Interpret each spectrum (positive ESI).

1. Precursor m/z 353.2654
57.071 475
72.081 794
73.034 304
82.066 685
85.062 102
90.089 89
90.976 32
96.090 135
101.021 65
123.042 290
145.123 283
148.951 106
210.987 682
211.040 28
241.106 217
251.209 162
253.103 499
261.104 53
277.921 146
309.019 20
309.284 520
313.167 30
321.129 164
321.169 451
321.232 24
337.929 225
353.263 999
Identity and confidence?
By mass alone: 145.123 C8H17O2+, 82.066 C5H8N+, 72.081 C4H10N+, 57.071 C4H9+.

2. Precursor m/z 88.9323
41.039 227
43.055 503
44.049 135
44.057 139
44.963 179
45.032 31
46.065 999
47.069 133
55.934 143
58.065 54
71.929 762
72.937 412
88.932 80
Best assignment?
Reads as iron adduct ion (FeHO2+). Confidence 0.97.

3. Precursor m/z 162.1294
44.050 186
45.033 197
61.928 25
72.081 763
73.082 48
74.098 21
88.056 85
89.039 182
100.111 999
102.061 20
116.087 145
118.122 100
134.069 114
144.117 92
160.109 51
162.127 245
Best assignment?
Losses from the precursor: C2H6O to 116.087. By mass alone: 100.111 C6H14N+, 89.039 C7H5+, 72.081 C4H10N+, 44.050 C2H6N+.

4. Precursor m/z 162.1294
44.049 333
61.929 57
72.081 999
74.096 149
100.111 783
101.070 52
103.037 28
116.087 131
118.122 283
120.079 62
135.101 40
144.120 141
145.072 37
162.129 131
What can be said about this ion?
Losses from the precursor: C2H6O to 116.087. By mass alone: 100.111 C6H14N+, 74.096 C4H12N+, 72.081 C4H10N+, 44.049 C2H6N+.

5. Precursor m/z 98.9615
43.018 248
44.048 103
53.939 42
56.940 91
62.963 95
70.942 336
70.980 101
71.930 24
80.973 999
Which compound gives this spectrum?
Likely inorganic or metal-containing ion. Confidence 0.80.

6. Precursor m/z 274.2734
43.053 17 C3H7+
44.050 93 C2H6N+
57.070 96 C4H9+
67.054 74 C5H7+
70.065 85 C4H8N+
71.085 43 C5H11+
72.080 9
88.054 23
102.089 55
106.085 231 C4H12NO2+ (C12H24 lost)
124.876 34
130.055 22
149.025 14
155.082 12
168.865 24
179.885 18
179.918 9
185.862 23
256.261 52 C16H34NO+ (H2O lost)
256.756 8
257.135 46
274.271 999 C16H36NO2+ precursor
What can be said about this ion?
Likely formula C16H35NO2 ([M+H]+, ion C16H36NO2+). Confidence 0.87.
Candidates, with the chance of each: Lauryldiethanolamine, CCCCCCCCCCCCN(CCO)CCO as [M+H]+ 13%; Palmitic acid, CCCCCCCCCCCCCCCC(=O)O as [M+NH4]+ 5%; Methyl pentadecanoate, CCCCCCCCCCCCCCC(=O)OC as [M+NH4]+ 4%; other 78%

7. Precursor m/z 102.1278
41.039 114 C3H5+ (C3H11N lost)
44.050 101 C2H6N+ (C4H10 lost)
46.029 22
46.065 395 C2H8N+ (C4H8 lost)
57.070 110 C4H9+ (C2H7N lost)
58.065 999 C3H8N+ (C3H8 lost)
72.081 135 C4H10N+ (C2H6 lost)
74.061 51
74.097 451 C4H12N+ (C2H4 lost)
102.127 457 C6H16N+ precursor
Best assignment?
[M+H]+ of C6H15N, probably Triethylamine, CCN(CC)CC. Confidence 0.80.
Candidates for C6H15N [M+H]+, with the chance of each: Triethylamine, CCN(CC)CC 80%; other 20%

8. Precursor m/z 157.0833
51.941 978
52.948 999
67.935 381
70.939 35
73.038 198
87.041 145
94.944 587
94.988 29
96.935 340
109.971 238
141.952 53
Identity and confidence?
Likely inorganic or metal-containing ion. Confidence 0.80.

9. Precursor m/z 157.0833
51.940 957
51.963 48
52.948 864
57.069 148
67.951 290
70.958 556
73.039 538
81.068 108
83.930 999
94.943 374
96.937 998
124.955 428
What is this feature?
Likely inorganic or metal-containing ion. Confidence 0.80.

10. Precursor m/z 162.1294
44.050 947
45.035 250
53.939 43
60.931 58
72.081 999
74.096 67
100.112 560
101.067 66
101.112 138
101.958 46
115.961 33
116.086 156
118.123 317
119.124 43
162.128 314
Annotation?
By mass alone: 100.112 C6H14N+, 74.096 C4H12N+, 44.050 C2H6N+.

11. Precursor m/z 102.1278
41.039 56 C3H5+ (C3H11N lost)
44.051 76
45.034 53
46.029 33
46.065 464 C2H8N+ (C4H8 lost)
56.057 26
57.070 35
58.065 999 C3H8N+ (C3H8 lost)
72.081 226 C4H10N+ (C2H6 lost)
74.060 46
74.097 603 C4H12N+ (C2H4 lost)
87.067 48
102.128 587 C6H16N+ precursor
Best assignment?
[M+H]+ of C6H15N, probably Triethylamine, CCN(CC)CC. Confidence 0.80.
Candidates for C6H15N [M+H]+, with the chance of each: Triethylamine, CCN(CC)CC 80%; other 20%

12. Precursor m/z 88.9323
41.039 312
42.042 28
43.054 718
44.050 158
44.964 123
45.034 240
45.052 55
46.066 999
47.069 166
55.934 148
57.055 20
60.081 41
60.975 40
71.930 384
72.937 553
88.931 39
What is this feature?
Reads as iron adduct ion (FeHO2+). Confidence 0.97.

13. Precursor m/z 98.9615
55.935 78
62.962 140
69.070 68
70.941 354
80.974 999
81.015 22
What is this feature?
Likely inorganic or metal-containing ion. Confidence 0.80.

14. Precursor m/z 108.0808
41.039 39 C3H5+ (C4H5N lost)
42.034 9
53.039 31 C4H5+ (C3H5N lost)
65.039 94 C5H5+ (C2H5N lost)
66.043 9
67.055 225
77.040 15
81.057 20
81.068 15
92.048 120 C6H6N+ (CH4 lost)
93.058 82 C6H7N+•
108.081 999 C7H10N+ precursor
Which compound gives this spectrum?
The ion is C7H10N+. Likely class: Pyridines and derivatives. Confidence 1.00.

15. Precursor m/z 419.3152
46.065 76
57.070 828 C4H9+
71.085 996 C5H11+
85.100 752 C6H13+
90.976 22
118.124 24
149.021 999
150.025 67
185.136 34
219.005 31
237.921 39
239.068 49
271.907 55
279.818 54
282.911 88
284.068 50
330.794 101
340.838 51
344.086 34
402.215 28
What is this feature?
Ion formula probably C26H43O4+. The call may need more than this one scan. Confidence 0.77.

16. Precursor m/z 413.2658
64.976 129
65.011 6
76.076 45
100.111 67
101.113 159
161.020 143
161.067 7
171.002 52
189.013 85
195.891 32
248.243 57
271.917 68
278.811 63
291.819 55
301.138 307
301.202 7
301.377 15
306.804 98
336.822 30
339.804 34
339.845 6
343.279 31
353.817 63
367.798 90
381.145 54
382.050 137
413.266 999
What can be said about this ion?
Ion formula probably C24H38NaO4+.

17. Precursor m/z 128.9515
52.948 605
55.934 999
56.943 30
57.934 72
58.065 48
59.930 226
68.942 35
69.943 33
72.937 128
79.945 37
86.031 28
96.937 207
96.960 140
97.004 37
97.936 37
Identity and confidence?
Likely inorganic or metal-containing ion. Confidence 0.80.

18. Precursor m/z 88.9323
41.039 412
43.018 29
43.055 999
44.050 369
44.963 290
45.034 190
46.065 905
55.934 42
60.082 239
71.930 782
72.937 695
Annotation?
Reads as iron adduct ion (FeHO2+). Confidence 0.97.

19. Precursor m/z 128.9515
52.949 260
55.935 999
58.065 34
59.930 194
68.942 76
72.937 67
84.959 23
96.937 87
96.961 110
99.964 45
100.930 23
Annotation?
Likely inorganic or metal-containing ion. Confidence 0.80.

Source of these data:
Species: Homo sapiens
Mass spectrometer: 6545 Q-TOF LC/MS
Study: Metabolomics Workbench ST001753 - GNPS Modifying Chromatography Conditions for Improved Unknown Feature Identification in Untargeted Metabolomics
